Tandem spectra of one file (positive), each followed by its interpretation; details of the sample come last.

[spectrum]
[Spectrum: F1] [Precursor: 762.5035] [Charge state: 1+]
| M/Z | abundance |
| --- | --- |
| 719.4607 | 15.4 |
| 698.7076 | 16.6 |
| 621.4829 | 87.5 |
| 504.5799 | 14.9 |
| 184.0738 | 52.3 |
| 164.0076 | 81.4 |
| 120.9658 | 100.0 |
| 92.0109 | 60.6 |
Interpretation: The ion is C41H74NNaO8P+. Class: Glycerophospholipids. Retention 19.5 min. Energy setting: 30.
Fragment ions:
719.4607 = C39H69NaO8P+ (loss of C2H5N)
621.4829 = C39H66NaO4+ (loss of C2H8NO4P)
164.0076 = C2H8NNaO4P+
92.0109 = C3H3NNaO+

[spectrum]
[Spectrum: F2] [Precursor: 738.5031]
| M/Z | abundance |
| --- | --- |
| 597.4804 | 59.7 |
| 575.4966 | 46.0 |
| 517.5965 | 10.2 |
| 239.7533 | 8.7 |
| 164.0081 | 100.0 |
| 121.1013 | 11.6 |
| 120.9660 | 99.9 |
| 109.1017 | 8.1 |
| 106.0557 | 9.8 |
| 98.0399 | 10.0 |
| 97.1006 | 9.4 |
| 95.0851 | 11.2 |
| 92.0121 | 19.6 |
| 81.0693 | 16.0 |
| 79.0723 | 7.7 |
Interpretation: Likely formula C39H74NO8P ([M+Na]+, ion C39H74NNaO8P+). Retention 19.5 min. Energy setting: 30.

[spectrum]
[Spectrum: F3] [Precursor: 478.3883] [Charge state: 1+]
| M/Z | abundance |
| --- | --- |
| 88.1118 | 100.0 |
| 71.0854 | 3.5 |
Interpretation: Tentative composition C29H52NO4+. Class: Steroids and steroid derivatives. Retention 19.5 min. Energy setting: 30.
Fragment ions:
88.1118 = C5H14N+

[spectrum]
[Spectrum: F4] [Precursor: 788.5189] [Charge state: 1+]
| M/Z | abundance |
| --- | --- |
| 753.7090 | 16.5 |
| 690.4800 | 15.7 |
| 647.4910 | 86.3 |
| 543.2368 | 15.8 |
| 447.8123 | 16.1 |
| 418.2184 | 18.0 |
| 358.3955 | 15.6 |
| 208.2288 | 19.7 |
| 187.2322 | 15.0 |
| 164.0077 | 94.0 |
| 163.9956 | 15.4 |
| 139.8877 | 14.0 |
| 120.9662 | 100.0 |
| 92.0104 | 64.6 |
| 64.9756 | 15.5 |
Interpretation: The ion is C43H76NNaO8P+. Class: Glycerophospholipids. A better scan would help confirm this. Retention 19.5 min. Energy setting: 30.
Fragment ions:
690.4800 = C38H70NNaO6P+ (loss of C5H6O2)
164.0077 = C2H8NNaO4P+
163.9956 = C5H3NNaO4+
92.0104 = C3H3NNaO+

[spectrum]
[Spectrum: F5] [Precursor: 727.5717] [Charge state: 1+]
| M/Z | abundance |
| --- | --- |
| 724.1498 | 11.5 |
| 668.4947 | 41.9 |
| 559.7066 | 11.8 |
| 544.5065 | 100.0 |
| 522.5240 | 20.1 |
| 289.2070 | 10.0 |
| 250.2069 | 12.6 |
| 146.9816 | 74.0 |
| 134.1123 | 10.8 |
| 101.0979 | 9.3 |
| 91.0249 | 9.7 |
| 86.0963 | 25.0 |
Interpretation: Likely formula C39H81N2O6P ([M+Na]+, ion C39H81N2NaO6P+). Retention 19.5 min. Energy setting: 30.
Fragment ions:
522.5240 = C34H68NO2+
146.9816 = C2H5NaO4P+
86.0963 = C5H12N+

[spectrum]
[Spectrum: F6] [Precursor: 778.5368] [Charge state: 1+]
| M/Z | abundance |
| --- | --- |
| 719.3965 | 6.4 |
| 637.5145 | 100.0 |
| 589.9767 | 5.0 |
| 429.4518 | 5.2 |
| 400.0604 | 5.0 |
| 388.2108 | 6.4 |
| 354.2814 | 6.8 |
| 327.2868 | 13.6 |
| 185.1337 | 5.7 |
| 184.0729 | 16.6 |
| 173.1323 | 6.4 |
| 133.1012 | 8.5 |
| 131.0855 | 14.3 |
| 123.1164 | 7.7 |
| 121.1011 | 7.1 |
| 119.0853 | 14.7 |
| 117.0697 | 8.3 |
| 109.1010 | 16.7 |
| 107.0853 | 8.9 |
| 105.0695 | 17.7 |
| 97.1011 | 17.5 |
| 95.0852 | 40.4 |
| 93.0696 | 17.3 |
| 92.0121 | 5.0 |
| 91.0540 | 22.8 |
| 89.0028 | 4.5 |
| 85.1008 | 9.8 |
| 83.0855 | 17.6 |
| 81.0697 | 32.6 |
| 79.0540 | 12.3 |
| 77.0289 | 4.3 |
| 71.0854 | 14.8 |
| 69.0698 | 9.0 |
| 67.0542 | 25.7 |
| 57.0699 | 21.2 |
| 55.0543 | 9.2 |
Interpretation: The ion is C44H77NO8P+. Class: Glycerophospholipids. Retention 19.5 min. Energy setting: 30.
Fragment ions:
388.2108 = C22H30NO5+
184.0729 = C5H15NO4P+
173.1323 = C13H17+
133.1012 = C10H13+
131.0855 = C10H11+
123.1164 = C9H15+
121.1011 = C9H13+
119.0853 = C9H11+
117.0697 = C9H9+
109.1010 = C8H13+
107.0853 = C8H11+
105.0695 = C8H9+
97.1011 = C7H13+
95.0852 = C7H11+
93.0696 = C7H9+
91.0540 = C7H7+
85.1008 = C6H13+
83.0855 = C6H11+
81.0697 = C6H9+
79.0540 = C6H7+
71.0854 = C5H11+
69.0698 = C5H9+
67.0542 = C5H7+
57.0699 = C4H9+
55.0543 = C4H7+

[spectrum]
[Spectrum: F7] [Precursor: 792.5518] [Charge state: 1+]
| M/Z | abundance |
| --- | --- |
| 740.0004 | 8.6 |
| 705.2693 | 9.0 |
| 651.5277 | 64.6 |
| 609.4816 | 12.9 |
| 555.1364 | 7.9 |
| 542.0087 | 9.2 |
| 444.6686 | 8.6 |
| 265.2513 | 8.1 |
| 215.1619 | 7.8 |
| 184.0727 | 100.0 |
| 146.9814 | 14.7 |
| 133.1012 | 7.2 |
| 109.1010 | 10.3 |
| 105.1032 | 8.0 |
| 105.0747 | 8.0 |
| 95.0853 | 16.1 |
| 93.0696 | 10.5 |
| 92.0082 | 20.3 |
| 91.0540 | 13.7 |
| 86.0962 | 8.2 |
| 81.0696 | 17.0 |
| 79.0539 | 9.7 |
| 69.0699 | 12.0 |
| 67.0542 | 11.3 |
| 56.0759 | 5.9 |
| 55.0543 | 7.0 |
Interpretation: Tentative composition C45H79NO8P+. Class: Glycerophospholipids. Retention 19.5 min. Energy setting: 30.
Fragment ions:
265.2513 = C18H33O+
184.0727 = C5H15NO4P+
133.1012 = C10H13+
109.1010 = C8H13+
95.0853 = C7H11+
93.0696 = C7H9+
91.0540 = C7H7+
86.0962 = C5H12N+
81.0696 = C6H9+
79.0539 = C6H7+
69.0699 = C5H9+
67.0542 = C5H7+
55.0543 = C4H7+

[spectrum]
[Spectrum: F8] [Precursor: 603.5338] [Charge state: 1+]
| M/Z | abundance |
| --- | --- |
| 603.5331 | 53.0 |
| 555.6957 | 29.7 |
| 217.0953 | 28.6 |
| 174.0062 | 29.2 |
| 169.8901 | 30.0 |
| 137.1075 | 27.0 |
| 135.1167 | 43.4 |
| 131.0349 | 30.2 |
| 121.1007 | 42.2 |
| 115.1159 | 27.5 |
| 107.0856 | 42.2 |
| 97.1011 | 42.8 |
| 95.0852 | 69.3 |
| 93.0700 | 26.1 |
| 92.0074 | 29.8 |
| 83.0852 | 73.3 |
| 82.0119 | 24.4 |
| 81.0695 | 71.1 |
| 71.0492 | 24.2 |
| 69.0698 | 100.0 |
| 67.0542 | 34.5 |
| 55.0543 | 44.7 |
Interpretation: Tentative composition C39H71O4+. Retention 19.5 min. Energy setting: 30.
Fragment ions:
603.5331 = precursor
135.1167 = C10H15+
121.1007 = C9H13+
107.0856 = C8H11+
97.1011 = C7H13+
95.0852 = C7H11+
93.0700 = C7H9+
83.0852 = C6H11+
81.0695 = C6H9+
71.0492 = C4H7O+
69.0698 = C5H9+
67.0542 = C5H7+
55.0543 = C4H7+

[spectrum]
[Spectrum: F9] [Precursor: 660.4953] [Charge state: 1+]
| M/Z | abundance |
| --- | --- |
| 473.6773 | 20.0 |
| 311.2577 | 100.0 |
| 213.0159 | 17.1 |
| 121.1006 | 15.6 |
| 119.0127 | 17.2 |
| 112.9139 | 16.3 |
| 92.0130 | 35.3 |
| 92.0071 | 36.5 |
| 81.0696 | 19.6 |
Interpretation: Tentative composition C36H71NO7P+. Retention 19.5 min. Energy setting: 30.
Fragment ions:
311.2577 = C19H35O3+
213.0159 = C5H10O7P+
121.1006 = C9H13+
81.0696 = C6H9+

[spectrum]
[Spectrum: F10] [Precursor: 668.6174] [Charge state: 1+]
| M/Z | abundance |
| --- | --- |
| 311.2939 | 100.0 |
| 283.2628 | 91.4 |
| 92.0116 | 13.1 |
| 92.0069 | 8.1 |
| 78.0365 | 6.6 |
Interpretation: Tentative composition C41H82NO5+. Retention 19.5 min. Energy setting: 30.
Fragment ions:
311.2939 = C20H39O2+
283.2628 = C18H35O2+

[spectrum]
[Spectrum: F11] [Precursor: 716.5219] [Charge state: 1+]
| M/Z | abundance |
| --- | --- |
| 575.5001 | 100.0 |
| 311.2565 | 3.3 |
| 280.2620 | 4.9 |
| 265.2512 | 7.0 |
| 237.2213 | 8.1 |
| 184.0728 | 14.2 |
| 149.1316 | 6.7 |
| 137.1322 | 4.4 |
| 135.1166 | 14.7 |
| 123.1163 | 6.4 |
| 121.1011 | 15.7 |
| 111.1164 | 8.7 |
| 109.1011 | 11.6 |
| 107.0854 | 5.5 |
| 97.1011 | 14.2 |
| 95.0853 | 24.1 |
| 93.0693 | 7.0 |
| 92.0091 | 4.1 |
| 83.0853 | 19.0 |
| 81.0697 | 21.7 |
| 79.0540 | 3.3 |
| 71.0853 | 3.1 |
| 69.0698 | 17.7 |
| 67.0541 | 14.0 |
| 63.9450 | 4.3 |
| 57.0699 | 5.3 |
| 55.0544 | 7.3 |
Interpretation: The ion is C39H75NO8P+. Retention 19.6 min. Energy setting: 30.
Fragment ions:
280.2620 = C18H34NO+
265.2512 = C18H33O+
237.2213 = C16H29O+
184.0728 = C5H15NO4P+
149.1316 = C11H17+
137.1322 = C10H17+
135.1166 = C10H15+
123.1163 = C9H15+
121.1011 = C9H13+
111.1164 = C8H15+
109.1011 = C8H13+
107.0854 = C8H11+
97.1011 = C7H13+
95.0853 = C7H11+
93.0693 = C7H9+
83.0853 = C6H11+
81.0697 = C6H9+
69.0698 = C5H9+
67.0541 = C5H7+
57.0699 = C4H9+
55.0544 = C4H7+

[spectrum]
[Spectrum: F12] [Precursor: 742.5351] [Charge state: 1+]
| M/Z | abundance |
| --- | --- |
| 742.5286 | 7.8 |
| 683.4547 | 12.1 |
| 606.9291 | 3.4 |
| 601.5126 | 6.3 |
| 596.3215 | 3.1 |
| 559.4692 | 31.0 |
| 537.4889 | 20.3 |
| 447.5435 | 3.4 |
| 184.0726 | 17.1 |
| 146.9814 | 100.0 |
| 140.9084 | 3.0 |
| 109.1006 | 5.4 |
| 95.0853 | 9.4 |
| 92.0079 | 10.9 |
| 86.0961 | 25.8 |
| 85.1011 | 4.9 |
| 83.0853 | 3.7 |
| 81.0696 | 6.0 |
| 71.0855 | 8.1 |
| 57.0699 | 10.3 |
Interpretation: Tentative composition C39H78NNaO8P+. Class: Glycerophospholipids. Retention 19.6 min. Energy setting: 30.
Fragment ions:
742.5286 = precursor
537.4889 = C37H63NO+•
146.9814 = C2H5NaO4P+
109.1006 = C8H13+
95.0853 = C7H11+
86.0961 = C5H12N+
85.1011 = C6H13+
81.0696 = C6H9+
71.0855 = C5H11+
57.0699 = C4H9+

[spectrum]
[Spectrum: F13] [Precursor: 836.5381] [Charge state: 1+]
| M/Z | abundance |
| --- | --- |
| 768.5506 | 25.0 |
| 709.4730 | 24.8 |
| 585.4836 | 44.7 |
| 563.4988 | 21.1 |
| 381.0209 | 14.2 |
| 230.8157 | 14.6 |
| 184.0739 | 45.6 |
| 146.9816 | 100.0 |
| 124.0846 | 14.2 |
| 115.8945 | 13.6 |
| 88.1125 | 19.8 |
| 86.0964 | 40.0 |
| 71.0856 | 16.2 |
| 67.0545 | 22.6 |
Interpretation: Fragments with one fitting formula: 86.0964 C5H12N+, 71.0856 C5H11+, 67.0545 C5H7+. Retention 19.6 min. Energy setting: 30.

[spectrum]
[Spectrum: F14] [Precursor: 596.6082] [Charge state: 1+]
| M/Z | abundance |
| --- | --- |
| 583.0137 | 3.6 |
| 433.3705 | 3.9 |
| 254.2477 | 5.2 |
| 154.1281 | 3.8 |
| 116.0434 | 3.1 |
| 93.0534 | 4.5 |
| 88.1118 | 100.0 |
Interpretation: Formula candidates: C37H78N3O2+, score 0.27. Fragments with one fitting formula: 88.1118 C5H14N+. Retention 19.6 min. Energy setting: 30.

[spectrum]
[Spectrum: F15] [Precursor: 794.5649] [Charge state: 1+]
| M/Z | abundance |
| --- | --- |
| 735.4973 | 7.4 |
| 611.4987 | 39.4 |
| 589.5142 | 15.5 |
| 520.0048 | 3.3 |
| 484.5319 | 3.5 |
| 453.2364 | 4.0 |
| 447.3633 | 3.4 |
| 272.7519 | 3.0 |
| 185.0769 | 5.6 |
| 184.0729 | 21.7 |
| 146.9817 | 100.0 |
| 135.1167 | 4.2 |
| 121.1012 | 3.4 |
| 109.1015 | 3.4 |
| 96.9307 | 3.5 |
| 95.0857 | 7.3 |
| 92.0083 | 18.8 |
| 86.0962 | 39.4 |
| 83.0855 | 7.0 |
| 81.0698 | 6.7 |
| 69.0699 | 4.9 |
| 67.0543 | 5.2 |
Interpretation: Tentative composition C43H82NNaO8P+. Retention 19.6 min. Energy setting: 30.
Fragment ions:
589.5142 = C36H70NaO4+
453.2364 = C22H39NaO6P+
146.9817 = C2H5NaO4P+
135.1167 = C10H15+
95.0857 = C7H11+
86.0962 = C5H12N+
83.0855 = C6H11+
81.0698 = C6H9+
69.0699 = C5H9+
67.0543 = C5H7+

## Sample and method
Sample origin: Mus musculus
Acquired on: Thermo Q Exactive Orbitrap
Treatment: branched-chain fatty acid mix (iso-FA 16:0, iso-FA 17:0, anteiso-FA 17:0)
Material: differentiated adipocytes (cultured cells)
Dose: 100 uM
Genotype: wild type
Time: 96 h
Strain: 3T3-L1
Data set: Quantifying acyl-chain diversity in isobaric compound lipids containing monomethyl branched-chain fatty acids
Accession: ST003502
